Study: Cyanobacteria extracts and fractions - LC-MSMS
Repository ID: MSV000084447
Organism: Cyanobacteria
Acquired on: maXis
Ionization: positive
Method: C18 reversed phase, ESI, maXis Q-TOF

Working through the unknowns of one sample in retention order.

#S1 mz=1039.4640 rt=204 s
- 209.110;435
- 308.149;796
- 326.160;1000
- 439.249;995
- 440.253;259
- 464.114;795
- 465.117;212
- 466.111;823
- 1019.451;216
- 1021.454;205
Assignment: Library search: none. No formula scored well. Precursor loses H2O to 1021.454, HF to 1019.451.

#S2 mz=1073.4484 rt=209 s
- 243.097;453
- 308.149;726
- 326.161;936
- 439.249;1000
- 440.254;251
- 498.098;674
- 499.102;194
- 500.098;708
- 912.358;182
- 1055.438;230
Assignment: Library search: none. No formula scored well. Precursor loses H2O to 1055.438.

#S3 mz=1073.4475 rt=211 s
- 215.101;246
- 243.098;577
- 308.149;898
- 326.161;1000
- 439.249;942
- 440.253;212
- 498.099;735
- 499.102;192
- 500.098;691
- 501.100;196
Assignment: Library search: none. No formula scored well.

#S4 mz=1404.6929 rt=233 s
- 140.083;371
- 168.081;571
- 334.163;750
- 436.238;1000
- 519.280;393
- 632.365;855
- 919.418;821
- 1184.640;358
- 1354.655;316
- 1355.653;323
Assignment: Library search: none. No formula scored well.

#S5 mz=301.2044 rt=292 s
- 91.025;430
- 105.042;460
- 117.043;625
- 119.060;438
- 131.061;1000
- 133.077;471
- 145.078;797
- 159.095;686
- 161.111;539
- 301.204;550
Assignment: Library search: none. No formula scored well.

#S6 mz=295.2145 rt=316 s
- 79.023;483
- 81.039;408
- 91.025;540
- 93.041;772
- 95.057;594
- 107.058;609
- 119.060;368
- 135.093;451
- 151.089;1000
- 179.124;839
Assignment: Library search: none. No formula scored well.

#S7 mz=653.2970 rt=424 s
- 521.255;149 "C32H33N4O3+"
- 538.254;484
- 539.259;272
- 549.255;235
- 565.239;488
- 566.249;152
- 568.265;163
- 611.257;302
- 612.260;182
- 653.298;1000 "precursor"
Assignment: C37H41N4O7+; most likely C37H40N4O7 as [M+H]+. No structure assigned.

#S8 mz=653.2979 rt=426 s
- 521.249;176
- 538.256;499
- 539.262;382 "C32H35N4O4+"
- 549.250;202 "C33H33N4O4+"
- 565.243;386 "C33H33N4O5+"
- 566.248;247
- 567.257;207 "C33H35N4O5+"
- 611.250;457 "C34H35N4O7+"
- 612.254;186
- 653.297;1000 "precursor"
Assignment: C37H41N4O7+; most likely C37H40N4O7 as [M+H]+. No structure assigned.

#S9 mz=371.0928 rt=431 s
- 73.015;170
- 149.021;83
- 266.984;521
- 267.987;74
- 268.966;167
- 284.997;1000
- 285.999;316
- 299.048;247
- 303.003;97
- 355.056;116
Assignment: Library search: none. Formula candidates: C15H19N2O7S+, score 0.11.

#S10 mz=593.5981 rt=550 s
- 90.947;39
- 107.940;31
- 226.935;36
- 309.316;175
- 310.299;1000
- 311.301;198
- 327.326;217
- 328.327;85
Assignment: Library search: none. Formula candidates: C38H77N2O2+, score 0.10.

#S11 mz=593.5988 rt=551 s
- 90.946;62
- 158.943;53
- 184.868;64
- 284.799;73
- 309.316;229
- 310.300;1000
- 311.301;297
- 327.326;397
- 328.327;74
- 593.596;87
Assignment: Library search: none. Formula candidates: C38H77N2O2+, score 0.25.

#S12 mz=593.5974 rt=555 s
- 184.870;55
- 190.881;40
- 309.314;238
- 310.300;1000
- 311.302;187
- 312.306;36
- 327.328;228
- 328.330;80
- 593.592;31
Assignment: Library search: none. Formula candidates: C38H77N2O2+, score 0.44.

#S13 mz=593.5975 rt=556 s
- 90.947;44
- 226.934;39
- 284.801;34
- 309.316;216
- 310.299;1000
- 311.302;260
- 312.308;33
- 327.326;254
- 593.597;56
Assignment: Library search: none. Formula candidates: C38H77N2O2+, score 0.21.

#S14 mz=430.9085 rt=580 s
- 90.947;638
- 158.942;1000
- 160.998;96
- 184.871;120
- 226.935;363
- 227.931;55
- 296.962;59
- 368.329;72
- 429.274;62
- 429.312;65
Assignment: Reads as inorganic or metal-containing ion.

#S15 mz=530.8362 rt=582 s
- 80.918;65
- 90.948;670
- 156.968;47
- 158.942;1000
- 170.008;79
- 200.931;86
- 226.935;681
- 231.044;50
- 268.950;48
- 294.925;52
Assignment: Reads as inorganic or metal-containing ion.

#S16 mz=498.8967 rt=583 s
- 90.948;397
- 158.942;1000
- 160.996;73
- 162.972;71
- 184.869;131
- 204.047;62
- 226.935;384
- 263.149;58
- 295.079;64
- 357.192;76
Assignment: Reads as inorganic or metal-containing ion.

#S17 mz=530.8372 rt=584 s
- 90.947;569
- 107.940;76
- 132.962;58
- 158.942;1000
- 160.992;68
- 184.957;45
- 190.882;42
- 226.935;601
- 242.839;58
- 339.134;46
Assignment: Reads as inorganic or metal-containing ion.

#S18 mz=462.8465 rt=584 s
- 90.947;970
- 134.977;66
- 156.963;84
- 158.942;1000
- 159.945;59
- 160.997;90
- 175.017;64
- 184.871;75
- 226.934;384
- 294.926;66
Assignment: Reads as inorganic or metal-containing ion.

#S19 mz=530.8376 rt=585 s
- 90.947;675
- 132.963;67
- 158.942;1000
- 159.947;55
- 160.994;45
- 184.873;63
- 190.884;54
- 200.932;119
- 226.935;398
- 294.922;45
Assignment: Reads as inorganic or metal-containing ion.

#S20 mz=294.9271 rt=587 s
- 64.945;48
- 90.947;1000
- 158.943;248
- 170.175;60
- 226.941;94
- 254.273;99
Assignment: Reads as inorganic or metal-containing ion.

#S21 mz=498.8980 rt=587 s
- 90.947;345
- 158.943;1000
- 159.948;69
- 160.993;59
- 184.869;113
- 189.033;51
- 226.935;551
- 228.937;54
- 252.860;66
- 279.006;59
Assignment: Reads as inorganic or metal-containing ion.

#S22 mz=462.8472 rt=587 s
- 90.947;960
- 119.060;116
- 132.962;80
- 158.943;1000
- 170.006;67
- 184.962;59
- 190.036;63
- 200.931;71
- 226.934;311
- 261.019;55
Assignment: Reads as inorganic or metal-containing ion.

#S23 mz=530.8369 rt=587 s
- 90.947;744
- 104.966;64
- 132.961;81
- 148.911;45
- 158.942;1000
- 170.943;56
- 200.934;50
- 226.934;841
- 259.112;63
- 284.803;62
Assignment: Reads as inorganic or metal-containing ion.

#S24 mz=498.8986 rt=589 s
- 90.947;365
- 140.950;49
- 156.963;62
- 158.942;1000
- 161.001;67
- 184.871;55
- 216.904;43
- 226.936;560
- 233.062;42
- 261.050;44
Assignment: Reads as inorganic or metal-containing ion.

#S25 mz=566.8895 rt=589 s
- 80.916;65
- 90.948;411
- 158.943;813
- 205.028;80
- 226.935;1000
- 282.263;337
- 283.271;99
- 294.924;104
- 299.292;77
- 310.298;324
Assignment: Reads as inorganic or metal-containing ion.

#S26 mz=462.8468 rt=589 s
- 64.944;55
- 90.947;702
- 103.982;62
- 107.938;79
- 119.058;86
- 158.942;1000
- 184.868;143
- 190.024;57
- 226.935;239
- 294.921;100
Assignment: Reads as inorganic or metal-containing ion.

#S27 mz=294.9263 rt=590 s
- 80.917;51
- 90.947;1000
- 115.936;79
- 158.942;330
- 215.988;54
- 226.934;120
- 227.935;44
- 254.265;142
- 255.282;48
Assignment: Reads as inorganic or metal-containing ion.

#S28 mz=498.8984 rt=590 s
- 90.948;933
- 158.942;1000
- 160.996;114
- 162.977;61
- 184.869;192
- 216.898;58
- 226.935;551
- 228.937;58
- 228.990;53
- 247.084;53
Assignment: Reads as inorganic or metal-containing ion.

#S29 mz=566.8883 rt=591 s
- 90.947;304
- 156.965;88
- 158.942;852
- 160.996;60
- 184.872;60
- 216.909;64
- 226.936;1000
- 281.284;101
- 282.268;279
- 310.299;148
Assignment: Reads as inorganic or metal-containing ion.

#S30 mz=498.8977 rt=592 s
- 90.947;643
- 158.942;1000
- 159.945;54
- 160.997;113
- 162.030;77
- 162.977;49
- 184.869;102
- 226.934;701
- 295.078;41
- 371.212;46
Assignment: Reads as inorganic or metal-containing ion.

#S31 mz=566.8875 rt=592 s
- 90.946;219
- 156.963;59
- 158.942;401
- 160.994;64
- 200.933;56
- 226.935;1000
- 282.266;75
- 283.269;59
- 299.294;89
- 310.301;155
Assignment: Reads as inorganic or metal-containing ion.

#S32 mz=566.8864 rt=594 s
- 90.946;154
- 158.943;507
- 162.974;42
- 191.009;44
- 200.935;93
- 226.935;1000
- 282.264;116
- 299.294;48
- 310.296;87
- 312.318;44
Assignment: Reads as inorganic or metal-containing ion.

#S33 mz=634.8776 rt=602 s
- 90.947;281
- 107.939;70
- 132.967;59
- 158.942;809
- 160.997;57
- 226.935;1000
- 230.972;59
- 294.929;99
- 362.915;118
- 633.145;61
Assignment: Reads as inorganic or metal-containing ion.

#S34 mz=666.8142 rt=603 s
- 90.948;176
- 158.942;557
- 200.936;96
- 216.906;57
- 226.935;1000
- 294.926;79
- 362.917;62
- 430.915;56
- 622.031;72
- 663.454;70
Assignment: Reads as inorganic or metal-containing ion.
